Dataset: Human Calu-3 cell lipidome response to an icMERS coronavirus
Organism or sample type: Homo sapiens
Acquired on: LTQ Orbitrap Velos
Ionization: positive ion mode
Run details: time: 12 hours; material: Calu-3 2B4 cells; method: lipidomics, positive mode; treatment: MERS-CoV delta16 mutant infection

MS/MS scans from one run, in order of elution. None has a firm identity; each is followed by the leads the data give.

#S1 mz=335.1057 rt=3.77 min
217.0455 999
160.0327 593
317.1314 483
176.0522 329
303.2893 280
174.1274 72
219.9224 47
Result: Composition C16H19N2O4S+; not identified further. A better scan would help confirm this. Some main peaks are unassigned, so the spectrum may be mixed.

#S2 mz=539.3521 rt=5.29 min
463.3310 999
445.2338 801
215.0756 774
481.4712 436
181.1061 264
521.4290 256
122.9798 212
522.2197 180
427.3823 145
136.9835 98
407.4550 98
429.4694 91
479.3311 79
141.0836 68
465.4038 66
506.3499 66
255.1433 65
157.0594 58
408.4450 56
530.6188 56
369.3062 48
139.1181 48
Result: Ion formula probably C28H52NaO8+.

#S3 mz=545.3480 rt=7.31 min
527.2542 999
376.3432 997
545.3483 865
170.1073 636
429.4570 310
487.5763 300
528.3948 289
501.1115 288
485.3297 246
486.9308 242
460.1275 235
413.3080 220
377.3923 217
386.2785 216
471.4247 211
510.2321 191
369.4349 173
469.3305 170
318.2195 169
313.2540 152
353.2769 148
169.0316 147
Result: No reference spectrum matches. No confident formula. Precursor loses C2H4O2 to 485.3297, C5H8O4 to 413.3080.

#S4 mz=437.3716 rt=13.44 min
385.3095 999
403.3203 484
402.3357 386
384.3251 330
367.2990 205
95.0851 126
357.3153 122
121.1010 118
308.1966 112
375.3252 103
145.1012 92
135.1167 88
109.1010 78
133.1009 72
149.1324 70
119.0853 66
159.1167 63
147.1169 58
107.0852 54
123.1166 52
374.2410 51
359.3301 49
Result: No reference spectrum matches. Candidate ion formulas, none certain: C26H49N2O3+, score 0.48. Precursor loses H2O + NH3 to 402.3357. Fragments with one fitting formula: 159.1167 C12H15+, 149.1324 C11H17+, 147.1169 C11H15+, 145.1012 C11H13+, 135.1167 C10H15+, 133.1009 C10H13+, 123.1166 C9H15+, 121.1010 C9H13+, 119.0853 C9H11+, 109.1010 C8H13+, 107.0852 C8H11+, 95.0851 C7H11+.

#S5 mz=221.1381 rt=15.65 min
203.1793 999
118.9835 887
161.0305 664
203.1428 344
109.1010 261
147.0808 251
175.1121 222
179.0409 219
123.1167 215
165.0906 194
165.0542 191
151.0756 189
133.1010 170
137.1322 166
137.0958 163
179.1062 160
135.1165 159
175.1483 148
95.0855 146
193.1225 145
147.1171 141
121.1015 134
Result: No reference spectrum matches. No confident formula. Fragments with one fitting formula: 147.1171 C11H15+, 121.1015 C9H13+.

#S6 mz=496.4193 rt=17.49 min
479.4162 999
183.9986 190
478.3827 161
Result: Ion formula probably C26H58NO7+. A better scan would help confirm this.

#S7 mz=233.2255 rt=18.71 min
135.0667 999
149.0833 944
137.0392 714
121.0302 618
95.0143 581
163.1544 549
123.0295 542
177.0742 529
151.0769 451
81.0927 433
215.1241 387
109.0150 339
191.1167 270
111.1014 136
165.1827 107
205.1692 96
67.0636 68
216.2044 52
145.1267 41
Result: Composition C17H29+; not identified further. A better scan would help confirm this. Some main peaks are unassigned, so the spectrum may be mixed.

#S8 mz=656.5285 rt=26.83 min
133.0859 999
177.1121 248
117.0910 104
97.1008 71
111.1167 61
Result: Tentatively CCCCCCCCCCCCCCCCOCCOCCOCCOCCOCCOCCOCCOCCOCCO or a related isomer (C34H70O10, [M+NH4]+). Class: Organooxygen compounds. Estimated probability 0.63.
Peak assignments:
  m/z 97.1008 C7H13+
  m/z 111.1167 C8H15+
  m/z 117.0910 C6H13O2+
Candidates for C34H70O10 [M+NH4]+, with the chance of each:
  CCCCCCCCCCCCCCCCOCCOCCOCCOCCOCCOCCOCCOCCOCCO (0.63)
  not listed (0.37)

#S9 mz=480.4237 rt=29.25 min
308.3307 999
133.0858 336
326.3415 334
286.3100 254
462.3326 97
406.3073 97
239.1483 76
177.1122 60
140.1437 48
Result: Ion formula probably C26H58NO6+.

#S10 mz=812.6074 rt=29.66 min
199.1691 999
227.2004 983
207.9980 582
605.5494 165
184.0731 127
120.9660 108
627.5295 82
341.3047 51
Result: [M+NH4]+ of C42H82O13; probably CCCCCCCCCCCC(=O)OCCOCCOCCOCCOCCOCCOCCOCCOCCOCCOC(=O)CCCCCCCCC or a near isomer. Estimated probability 0.76.
Peak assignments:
  m/z 184.0731 C9H12O4+•
  m/z 199.1691 C12H23O2+
  m/z 227.2004 C14H27O2+
  m/z 341.3047 C21H41O3+
  m/z 605.5494 C39H73O4+

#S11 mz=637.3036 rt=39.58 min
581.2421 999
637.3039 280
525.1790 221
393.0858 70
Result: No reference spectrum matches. Candidate ion formulas, none certain: C29H49O15+, score 0.80. The first would be C29H48O15 as [M+H]+. Assuming C29H49O15+: main product ions: 581.2421 C25H41O15+, 525.1790 C21H33O15+, 393.0858 C11H21O15+. Precursor loses C4H8 to 581.2421.

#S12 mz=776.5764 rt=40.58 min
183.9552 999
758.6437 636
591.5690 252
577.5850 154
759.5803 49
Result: Ion formula probably C42H83NO9P+.
Peak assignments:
  m/z 591.5690 C39H75O3+ (loss of C3H8NO6P)

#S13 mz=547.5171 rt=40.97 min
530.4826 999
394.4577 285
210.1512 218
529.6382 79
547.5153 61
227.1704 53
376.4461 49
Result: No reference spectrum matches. Candidate ion formulas, none certain: C35H67N2O2+, score 0.10.

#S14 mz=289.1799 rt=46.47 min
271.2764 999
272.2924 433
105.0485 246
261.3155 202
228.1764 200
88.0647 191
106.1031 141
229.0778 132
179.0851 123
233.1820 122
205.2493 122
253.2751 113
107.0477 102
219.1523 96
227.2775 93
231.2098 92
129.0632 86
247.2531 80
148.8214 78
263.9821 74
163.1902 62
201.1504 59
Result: Ion formula probably C18H25O3+. A better scan would help confirm this. Some main peaks are unassigned, so the spectrum may be mixed.

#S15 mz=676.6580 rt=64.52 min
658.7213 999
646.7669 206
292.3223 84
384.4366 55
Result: Likely inorganic or metal-containing ion. Estimated probability 0.80.
